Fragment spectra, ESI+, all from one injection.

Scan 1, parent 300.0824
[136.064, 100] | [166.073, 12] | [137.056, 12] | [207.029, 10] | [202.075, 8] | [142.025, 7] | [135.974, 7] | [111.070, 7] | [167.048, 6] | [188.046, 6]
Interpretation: [M+H]+ of C10H14N5O4P; a weak lead is Besifovir, Nc1ncc2ncn(CC3(OCP(=O)(O)O)CC3)c2n1 or something close to it. RT = 0.5 min.
Assigned peaks: 207.029 C4H8N4O4P+
Structure candidates for C10H14N5O4P [M+H]+, most likely first: Besifovir, Nc1ncc2ncn(CC3(OCP(=O)(O)O)CC3)c2n1 34%; none of these 66%

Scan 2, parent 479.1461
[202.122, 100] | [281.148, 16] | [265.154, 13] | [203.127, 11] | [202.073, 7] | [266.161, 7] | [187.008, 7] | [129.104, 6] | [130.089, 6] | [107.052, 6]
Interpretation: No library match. Tentative formulas, best first: C22H27N2O8S+, score 0.10. RT = 3.5 min

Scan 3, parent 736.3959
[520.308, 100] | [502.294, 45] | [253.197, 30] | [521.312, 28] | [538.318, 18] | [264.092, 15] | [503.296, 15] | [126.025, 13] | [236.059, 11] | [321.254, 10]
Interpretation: Ion C35H62NO13S+, likely [M+H]+ of C35H61NO13S; structure open. RT = 4.2 min.
Assigned peaks: 236.059 C8H14NO5S+; 264.092 C10H18NO5S+

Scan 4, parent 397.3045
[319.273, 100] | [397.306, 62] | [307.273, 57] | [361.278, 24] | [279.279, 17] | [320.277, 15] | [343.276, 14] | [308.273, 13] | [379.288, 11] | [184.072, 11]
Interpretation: Best ion formula, uncertain: C22H41N2O4+. The call may need more than this one scan. RT = 6.3 min.
Assigned peaks: 279.279 C18H35N2+; 307.273 C19H35N2O+; 319.273 C20H35N2O+; 343.276 C22H35N2O+; 397.306 C22H41N2O4+ (precursor)

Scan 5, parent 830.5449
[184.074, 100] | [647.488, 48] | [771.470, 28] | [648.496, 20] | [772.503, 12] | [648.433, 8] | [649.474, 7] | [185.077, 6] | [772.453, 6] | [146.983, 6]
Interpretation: Best ion formula, uncertain: C42H82NNaO11P+. This scan alone may not settle the call. RT = 6.8 min

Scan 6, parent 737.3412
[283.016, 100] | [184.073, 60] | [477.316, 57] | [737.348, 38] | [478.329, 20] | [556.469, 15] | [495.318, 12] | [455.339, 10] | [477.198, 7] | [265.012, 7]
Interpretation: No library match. Tentative formulas, best first: C34H57O15S+, score 0.11. RT = 6.8 min

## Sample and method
Source given for the study: animalia
Mass spectrometer: maXis
Preparation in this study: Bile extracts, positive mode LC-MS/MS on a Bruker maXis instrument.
Method: positive mode LC-MS/MS, maXis
Material: bile
Study: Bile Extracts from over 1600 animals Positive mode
